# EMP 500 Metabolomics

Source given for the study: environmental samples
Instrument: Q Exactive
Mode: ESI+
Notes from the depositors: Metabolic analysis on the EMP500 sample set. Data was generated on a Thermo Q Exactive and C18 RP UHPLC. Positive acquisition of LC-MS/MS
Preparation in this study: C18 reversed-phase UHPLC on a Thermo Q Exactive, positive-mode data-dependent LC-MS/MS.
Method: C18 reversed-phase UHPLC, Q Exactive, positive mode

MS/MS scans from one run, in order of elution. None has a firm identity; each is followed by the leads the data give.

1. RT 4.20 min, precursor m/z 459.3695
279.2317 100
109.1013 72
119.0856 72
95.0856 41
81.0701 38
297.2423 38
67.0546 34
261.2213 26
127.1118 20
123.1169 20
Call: Tentative composition C26H51O6+. (p = 0.50).
Peak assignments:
m/z 67.0546 C5H7+
m/z 81.0701 C6H9+
m/z 95.0856 C7H11+
m/z 109.1013 C8H13+
m/z 119.0856 C9H11+
m/z 123.1169 C9H15+
m/z 127.1118 C8H15O+
m/z 297.2423 C18H33O3+

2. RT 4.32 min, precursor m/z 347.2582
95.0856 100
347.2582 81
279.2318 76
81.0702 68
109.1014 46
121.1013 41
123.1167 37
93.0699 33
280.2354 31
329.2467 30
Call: Ion formula C22H35O3+; adduct and structure open. A better scan would help confirm this. (p = 0.97).
Peak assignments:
m/z 81.0702 C6H9+
m/z 93.0699 C7H9+
m/z 95.0856 C7H11+
m/z 109.1014 C8H13+
m/z 121.1013 C9H13+
m/z 123.1167 C9H15+
m/z 279.2318 C18H31O2+ loss of C4H4O
m/z 329.2467 C22H33O2+ loss of H2O
m/z 347.2582 C22H35O3+ precursor

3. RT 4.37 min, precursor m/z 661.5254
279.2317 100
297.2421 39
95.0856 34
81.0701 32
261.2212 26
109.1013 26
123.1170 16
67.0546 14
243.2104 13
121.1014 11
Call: Ranked ion formulas (unconfirmed): C37H73O9+ (96% of fragment height). The first would be C37H72O9 as [M+H]+. Assuming C37H73O9+: fragments: 297.2421 C18H33O3+, 279.2317 C18H31O2+, 261.2212 C18H29O+, 243.2104 C18H27+, 123.1170 C9H15+, 121.1014 C9H13+, 109.1013 C8H13+, 95.0856 C7H11+, 81.0701 C6H9+, 67.0546 C5H7+.

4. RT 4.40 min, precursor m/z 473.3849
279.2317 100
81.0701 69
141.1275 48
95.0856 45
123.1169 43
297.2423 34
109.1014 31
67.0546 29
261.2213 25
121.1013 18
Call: Ranked ion formulas (unconfirmed): C28H49N4O2+ (100% of fragment height). Low-mass fragments fit 123.1169 C9H15+, 121.1013 C9H13+, 109.1014 C8H13+, 95.0856 C7H11+, 81.0701 C6H9+, 67.0546 C5H7+.

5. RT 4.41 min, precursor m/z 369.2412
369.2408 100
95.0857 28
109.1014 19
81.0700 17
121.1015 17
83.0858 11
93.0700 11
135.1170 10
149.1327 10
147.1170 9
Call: Ion C22H34NaO3+, likely [M+Na]+ of C22H34O3; structure open. A better scan would help confirm this. (p = 0.76).
Peak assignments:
m/z 81.0700 C6H9+
m/z 83.0858 C6H11+
m/z 93.0700 C7H9+
m/z 95.0857 C7H11+
m/z 109.1014 C8H13+
m/z 121.1015 C9H13+
m/z 135.1170 C10H15+
m/z 147.1170 C11H15+
m/z 149.1327 C11H17+
m/z 369.2408 C22H34NaO3+ precursor

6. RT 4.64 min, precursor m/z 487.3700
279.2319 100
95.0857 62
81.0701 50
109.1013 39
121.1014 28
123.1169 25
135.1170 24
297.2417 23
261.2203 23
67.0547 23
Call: Low-mass fragments fit 135.1170 C10H15+, 123.1169 C9H15+, 121.1014 C9H13+, 109.1013 C8H13+, 95.0857 C7H11+, 81.0701 C6H9+, 67.0547 C5H7+.

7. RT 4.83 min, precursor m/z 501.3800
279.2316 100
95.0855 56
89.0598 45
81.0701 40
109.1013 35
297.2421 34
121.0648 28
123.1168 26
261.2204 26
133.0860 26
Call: Ranked ion formulas (unconfirmed): C28H53O7+ (96% of fragment height). Low-mass fragments fit 123.1168 C9H15+, 109.1013 C8H13+, 95.0855 C7H11+, 89.0598 C4H9O2+, 81.0701 C6H9+.

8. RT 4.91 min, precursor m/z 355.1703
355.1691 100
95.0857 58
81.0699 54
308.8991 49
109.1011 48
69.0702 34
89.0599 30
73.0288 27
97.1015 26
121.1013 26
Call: Low-mass fragments fit 121.1013 C9H13+, 109.1011 C8H13+, 97.1015 C7H13+, 95.0857 C7H11+, 89.0599 C4H9O2+, 81.0699 C6H9+, 73.0288 C3H5O2+, 69.0702 C5H9+.

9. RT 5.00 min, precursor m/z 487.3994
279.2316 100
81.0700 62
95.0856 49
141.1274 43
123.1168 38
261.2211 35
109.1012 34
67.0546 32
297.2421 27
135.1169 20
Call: Ranked ion formulas (unconfirmed): C28H55O6+ (90% of fragment height). The first would be C28H54O6 as [M+H]+. Assuming C28H55O6+: assigned ions: 297.2421 C18H33O3+, 261.2211 C18H29O+, 141.1274 C9H17O+, 135.1169 C10H15+, 123.1168 C9H15+, 109.1012 C8H13+, 95.0856 C7H11+, 81.0700 C6H9+, 67.0546 C5H7+.

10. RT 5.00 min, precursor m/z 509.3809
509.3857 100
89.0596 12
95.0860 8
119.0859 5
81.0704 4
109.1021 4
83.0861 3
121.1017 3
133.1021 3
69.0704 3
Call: Low-mass fragments fit 133.1021 C10H13+, 121.1017 C9H13+, 119.0859 C9H11+, 109.1021 C8H13+, 95.0860 C7H11+, 89.0596 C4H9O2+, 83.0861 C6H11+, 81.0704 C6H9+, 69.0704 C5H9+.

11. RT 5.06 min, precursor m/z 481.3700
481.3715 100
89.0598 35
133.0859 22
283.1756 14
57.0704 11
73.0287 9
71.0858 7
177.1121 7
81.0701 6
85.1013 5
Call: Low-mass fragments fit 89.0598 C4H9O2+, 85.1013 C6H13+, 81.0701 C6H9+, 73.0287 C3H5O2+, 71.0858 C5H11+, 57.0704 C4H9+.

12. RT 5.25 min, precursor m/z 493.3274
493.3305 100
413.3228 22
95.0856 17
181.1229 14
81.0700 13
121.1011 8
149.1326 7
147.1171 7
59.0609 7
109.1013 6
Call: Ion formula C30H46NaO4+; adduct and structure open. This ion alone may not settle the call. (p = 0.92).
Peak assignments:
m/z 81.0700 C6H9+
m/z 95.0856 C7H11+
m/z 109.1013 C8H13+
m/z 121.1011 C9H13+
m/z 147.1171 C11H15+
m/z 149.1326 C11H17+
m/z 181.1229 C11H17O2+
m/z 493.3305 C30H46NaO4+ precursor

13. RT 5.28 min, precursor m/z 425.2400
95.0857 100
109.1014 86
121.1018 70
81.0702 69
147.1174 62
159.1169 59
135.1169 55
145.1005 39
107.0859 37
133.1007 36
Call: Ranked ion formulas (unconfirmed): C19H37O10+ (96% of fragment height). Low-mass fragments fit 159.1169 C12H15+, 147.1174 C11H15+, 145.1005 C11H13+, 135.1169 C10H15+, 133.1007 C10H13+, 121.1018 C9H13+, 109.1014 C8H13+, 107.0859 C8H11+, 95.0857 C7H11+, 81.0702 C6H9+.

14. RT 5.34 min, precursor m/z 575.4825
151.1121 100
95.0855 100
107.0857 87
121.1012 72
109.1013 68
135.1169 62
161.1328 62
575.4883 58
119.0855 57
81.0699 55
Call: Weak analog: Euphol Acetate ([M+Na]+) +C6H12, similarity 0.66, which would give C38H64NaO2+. Ranked ion formulas (unconfirmed): C40H63O2+ (96% of fragment height). Assuming C40H63O2+: assigned ions: 161.1328 C12H17+, 151.1121 C10H15O+, 135.1169 C10H15+, 121.1012 C9H13+, 119.0855 C9H11+, 109.1013 C8H13+, 107.0857 C8H11+, 95.0855 C7H11+, 81.0699 C6H9+.

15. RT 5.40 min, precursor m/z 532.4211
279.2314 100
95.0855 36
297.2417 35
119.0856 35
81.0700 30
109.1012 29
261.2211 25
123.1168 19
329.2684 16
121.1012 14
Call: Ranked ion formulas (unconfirmed): C29H58NO7+ (90% of fragment height). Assuming C29H58NO7+: peaks explained: 329.2684 C19H37O4+, 297.2417 C18H33O3+, 279.2314 C18H31O2+, 261.2211 C18H29O+, 123.1168 C9H15+, 121.1012 C9H13+, 119.0856 C9H11+, 109.1012 C8H13+, 95.0855 C7H11+, 81.0700 C6H9+.

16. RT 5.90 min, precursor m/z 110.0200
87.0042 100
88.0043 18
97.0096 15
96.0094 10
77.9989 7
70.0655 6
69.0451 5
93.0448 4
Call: Unassigned.

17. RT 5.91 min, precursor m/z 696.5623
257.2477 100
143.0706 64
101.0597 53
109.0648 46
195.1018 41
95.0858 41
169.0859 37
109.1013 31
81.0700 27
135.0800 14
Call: Ion C38H74N5O6+, likely [M+NH4]+ of C38H70N4O6; structure open. A better scan would help confirm this. (p = 0.78).
Peak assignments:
m/z 81.0700 C6H9+
m/z 95.0858 C7H11+
m/z 101.0597 C5H9O2+
m/z 109.0648 C7H9O+
m/z 109.1013 C8H13+
m/z 135.0800 C9H11O+
m/z 143.0706 C7H11O3+
m/z 169.0859 C9H13O3+
m/z 195.1018 C11H15O3+
m/z 257.2477 C16H33O2+

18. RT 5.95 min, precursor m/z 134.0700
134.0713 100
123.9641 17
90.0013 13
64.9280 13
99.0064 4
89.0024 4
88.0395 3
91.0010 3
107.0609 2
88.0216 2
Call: Low-mass fragments fit 107.0609 C6H7N2+, 88.0395 C3H6NO2+.

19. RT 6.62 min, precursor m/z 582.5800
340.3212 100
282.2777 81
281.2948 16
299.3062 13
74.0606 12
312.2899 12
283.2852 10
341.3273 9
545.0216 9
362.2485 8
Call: Ranked ion formulas (unconfirmed): C37H76NO3+ (37% of fragment height). Low-mass fragments fit 74.0606 C3H8NO+.

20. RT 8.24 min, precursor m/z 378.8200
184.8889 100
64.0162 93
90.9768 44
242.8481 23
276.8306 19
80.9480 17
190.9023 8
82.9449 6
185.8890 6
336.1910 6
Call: Reads as inorganic or metal-containing ion. (p = 0.80)

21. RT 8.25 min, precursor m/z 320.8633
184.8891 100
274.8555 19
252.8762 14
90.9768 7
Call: Reads as inorganic or metal-containing ion. (p = 0.80)

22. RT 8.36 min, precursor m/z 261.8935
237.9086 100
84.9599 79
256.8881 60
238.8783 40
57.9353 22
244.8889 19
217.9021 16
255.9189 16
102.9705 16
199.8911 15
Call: Reads as inorganic or metal-containing ion. (p = 0.80)
